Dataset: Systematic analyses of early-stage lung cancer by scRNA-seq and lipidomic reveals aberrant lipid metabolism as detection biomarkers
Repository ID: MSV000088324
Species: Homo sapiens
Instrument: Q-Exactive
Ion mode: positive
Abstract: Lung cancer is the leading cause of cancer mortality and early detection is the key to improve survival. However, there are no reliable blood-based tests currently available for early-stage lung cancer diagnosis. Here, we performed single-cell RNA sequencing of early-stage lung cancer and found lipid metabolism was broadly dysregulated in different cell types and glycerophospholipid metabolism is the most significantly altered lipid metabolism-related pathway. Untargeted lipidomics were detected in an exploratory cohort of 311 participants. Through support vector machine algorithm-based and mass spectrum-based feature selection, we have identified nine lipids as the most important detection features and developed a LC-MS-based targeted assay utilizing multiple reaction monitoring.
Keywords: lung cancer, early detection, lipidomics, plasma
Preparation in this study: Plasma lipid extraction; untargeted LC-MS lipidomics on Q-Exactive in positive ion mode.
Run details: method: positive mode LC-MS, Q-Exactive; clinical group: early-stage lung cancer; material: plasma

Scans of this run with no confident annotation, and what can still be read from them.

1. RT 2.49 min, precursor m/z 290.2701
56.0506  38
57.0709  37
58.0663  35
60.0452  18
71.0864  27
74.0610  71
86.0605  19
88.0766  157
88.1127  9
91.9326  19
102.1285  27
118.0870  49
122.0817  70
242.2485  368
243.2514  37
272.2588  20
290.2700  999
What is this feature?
Likely formula C16H35NO3 ([M+H]+, ion C16H36NO3+). (p = 0.90).
Structure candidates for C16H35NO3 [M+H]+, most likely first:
  0.49 N,N-bis(2-hydroxyethyl)dodecan-1-amine oxide, CCCCCCCCCCCC[N+]([O-])(CCO)CCO
  0.51 something else

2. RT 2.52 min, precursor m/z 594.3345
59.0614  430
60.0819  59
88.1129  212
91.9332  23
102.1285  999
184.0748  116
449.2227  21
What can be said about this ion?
Low-mass fragments fit 102.1285 C6H16N+, 88.1129 C5H14N+, 60.0819 C3H10N+, 59.0614 C2H7N2+. No formula scored well. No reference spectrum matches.

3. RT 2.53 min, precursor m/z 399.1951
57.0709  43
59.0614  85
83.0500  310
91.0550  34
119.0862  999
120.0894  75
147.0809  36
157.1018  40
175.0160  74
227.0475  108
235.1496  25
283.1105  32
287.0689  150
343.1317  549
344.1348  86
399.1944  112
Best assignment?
Low-mass fragments fit 119.0862 C9H11+, 59.0614 C2H7N2+. No formula scored well. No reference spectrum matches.
